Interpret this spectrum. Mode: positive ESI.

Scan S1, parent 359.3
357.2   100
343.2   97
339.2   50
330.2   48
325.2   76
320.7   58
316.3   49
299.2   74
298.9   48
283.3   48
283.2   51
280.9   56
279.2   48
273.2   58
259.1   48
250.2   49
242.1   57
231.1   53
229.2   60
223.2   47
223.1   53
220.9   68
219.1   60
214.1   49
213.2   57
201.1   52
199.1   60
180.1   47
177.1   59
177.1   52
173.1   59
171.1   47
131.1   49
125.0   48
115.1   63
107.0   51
Ion formula probably C23H35O3+. Elutes at 3.5 min.

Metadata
Sample origin: Cyanobacteria
Instrument: maXis
Preparation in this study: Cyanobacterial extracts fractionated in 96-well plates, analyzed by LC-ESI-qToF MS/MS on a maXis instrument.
Method: LC-ESI-qToF MS/MS, maXis
Data set: Cyanobacteria
